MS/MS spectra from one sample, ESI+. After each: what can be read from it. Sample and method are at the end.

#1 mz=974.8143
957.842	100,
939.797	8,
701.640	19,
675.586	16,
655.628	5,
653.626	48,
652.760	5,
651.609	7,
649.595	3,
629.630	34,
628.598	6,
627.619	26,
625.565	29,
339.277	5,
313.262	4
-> Tentative composition C63H108NO6+. Eluted at 70.2 min.

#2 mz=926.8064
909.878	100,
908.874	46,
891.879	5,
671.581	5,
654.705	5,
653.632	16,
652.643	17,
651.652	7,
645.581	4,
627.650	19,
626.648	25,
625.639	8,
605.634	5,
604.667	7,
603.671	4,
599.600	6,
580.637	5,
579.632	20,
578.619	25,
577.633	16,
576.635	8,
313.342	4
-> Ion formula C59H106NO6+; adduct and structure open. The selected precursor is its M+2 isotope peak. Eluted at 70.3 min.

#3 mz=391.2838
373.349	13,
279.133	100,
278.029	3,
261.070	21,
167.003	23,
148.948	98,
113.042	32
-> Tentative composition C24H39O4+. A better scan would help confirm this. Some main peaks are unassigned, so the spectrum may be mixed. Eluted at 70.3 min.

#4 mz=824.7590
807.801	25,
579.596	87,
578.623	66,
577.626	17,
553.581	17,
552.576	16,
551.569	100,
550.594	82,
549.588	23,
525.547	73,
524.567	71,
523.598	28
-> Tentative composition C51H100NO6+. The selected precursor is its M+2 isotope peak. Eluted at 70.4 min.

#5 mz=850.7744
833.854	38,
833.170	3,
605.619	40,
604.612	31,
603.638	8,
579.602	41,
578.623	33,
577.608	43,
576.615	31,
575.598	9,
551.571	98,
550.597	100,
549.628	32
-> Tentative composition C53H102NO6+. The selected precursor is its M+2 isotope peak. Eluted at 70.4 min.

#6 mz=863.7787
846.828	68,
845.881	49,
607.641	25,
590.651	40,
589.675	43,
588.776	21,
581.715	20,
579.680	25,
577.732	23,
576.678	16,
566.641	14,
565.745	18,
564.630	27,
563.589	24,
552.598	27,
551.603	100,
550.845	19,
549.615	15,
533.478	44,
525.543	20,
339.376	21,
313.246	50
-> Tentative composition C53H103N2O6+. This ion alone may not settle the call. Eluted at 70.4 min.

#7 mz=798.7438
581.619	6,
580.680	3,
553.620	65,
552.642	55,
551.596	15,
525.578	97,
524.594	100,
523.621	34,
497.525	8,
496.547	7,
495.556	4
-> Tentative composition C49H98NO6+. The selected precursor is its M+2 isotope peak. Eluted at 70.4 min.

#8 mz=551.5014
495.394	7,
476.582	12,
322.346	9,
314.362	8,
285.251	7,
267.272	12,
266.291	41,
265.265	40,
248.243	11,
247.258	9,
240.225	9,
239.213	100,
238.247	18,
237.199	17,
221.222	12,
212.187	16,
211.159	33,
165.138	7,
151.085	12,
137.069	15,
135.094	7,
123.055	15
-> Tentative composition C35H67O4+. A better scan would help confirm this. Eluted at 70.4 min.

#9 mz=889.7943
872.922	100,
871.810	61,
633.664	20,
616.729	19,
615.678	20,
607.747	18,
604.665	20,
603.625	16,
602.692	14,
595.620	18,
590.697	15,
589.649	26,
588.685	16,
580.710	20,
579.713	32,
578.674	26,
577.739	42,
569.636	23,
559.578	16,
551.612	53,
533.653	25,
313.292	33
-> Tentative composition C55H105N2O6+. This ion alone may not settle the call. Eluted at 70.4 min.

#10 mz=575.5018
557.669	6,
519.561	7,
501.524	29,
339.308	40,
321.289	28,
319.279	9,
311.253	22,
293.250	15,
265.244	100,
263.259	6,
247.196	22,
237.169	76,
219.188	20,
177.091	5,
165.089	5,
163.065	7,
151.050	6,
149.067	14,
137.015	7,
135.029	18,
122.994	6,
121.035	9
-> Tentative composition C37H67O4+. A better scan would help confirm this. Eluted at 70.5 min.

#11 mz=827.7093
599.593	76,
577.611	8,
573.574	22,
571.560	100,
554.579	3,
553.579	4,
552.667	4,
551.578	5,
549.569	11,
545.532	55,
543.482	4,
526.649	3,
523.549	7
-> Ion formula C51H96NaO6+; adduct and structure open. A better scan would help confirm this. Eluted at 70.5 min.

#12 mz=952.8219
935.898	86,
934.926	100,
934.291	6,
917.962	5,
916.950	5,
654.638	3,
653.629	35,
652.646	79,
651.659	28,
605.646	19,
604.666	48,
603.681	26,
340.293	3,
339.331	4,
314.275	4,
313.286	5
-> Tentative composition C61H108NO6+. The selected precursor is its M+2 isotope peak. Eluted at 70.5 min.

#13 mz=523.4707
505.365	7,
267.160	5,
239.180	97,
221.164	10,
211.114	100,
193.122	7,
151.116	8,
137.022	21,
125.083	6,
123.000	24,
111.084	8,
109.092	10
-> Ion formula C33H63O4+; adduct and structure open. A better scan would help confirm this. Eluted at 70.5 min.

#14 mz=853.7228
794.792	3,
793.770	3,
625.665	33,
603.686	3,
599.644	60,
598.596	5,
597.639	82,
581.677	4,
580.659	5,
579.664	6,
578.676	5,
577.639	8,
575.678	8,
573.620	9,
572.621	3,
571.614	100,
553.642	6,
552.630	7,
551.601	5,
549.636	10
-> C53H98NaO6+; most likely C53H98O6 as [M+Na]+. No structure assigned. Class: Glycerolipids. A better scan would help confirm this. Eluted at 70.5 min.
Peak formulas, by exact mass: 549.636: C39H81+

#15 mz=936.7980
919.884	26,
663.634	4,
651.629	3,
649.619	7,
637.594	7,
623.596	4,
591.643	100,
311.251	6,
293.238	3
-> Tentative composition C60H106NO6+. Eluted at 70.6 min.
Peak formulas, by exact mass: 591.643: C41H83O+; 637.594: C44H77O2+

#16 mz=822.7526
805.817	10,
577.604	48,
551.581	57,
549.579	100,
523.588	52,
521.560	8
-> Ion formula C51H100NO6+; adduct and structure open. A better scan would help confirm this. Eluted at 70.6 min.

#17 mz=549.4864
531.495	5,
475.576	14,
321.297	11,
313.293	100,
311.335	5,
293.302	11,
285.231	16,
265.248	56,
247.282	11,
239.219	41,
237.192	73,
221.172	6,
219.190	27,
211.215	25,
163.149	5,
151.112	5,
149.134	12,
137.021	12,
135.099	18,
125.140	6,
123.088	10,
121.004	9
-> Ion formula C35H65O4+; adduct and structure open. A better scan would help confirm this. Eluted at 70.6 min.

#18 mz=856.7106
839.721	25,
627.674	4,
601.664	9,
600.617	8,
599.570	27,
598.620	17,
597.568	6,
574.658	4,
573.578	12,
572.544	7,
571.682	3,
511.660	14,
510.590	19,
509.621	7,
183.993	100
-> Tentative composition C50H99NO7P+. A better scan would help confirm this. Eluted at 70.6 min.

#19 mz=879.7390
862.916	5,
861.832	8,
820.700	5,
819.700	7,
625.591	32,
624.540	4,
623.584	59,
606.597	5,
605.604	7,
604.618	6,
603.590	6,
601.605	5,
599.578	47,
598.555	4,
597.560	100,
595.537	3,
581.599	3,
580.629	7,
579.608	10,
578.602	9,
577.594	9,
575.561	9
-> C55H100NaO6+; most likely C55H100O6 as [M+Na]+. No structure assigned. Class: Glycerolipids. A better scan would help confirm this. Eluted at 70.6 min.
Peak formulas, by exact mass: 577.594: C39H77O2+; 579.608: C39H79O2+; 599.578: C41H75O2+; 605.604: C44H77+

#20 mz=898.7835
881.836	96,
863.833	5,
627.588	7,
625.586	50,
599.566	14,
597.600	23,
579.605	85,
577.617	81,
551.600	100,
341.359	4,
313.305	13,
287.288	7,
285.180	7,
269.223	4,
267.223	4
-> Tentative composition C57H104NO6+. A better scan would help confirm this. Eluted at 70.7 min.
Peak formulas, by exact mass: 579.605: C39H79O2+; 597.600: C42H77O+; 599.566: C40H73NO2+•

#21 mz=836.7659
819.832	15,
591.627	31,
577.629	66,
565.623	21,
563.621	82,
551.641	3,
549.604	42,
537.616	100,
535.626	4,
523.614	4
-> Ion formula C52H102NO6+; adduct and structure open. A better scan would help confirm this. Eluted at 70.7 min.

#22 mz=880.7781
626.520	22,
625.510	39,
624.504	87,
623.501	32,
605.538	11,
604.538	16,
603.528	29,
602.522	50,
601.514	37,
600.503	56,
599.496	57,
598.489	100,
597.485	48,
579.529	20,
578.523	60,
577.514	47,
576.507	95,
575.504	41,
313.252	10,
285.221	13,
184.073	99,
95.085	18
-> Small ions: 95.085 C7H11+. Eluted at 70.7 min.

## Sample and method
Organism or sample type: Homo sapiens
Mass spectrometer: LTQ Orbitrap Velos
Sample metadata: treatment: icMERS-CoV infection; method: lipidomics, positive mode; material: Calu-3 2B4 cells; time: 24 hours
Project: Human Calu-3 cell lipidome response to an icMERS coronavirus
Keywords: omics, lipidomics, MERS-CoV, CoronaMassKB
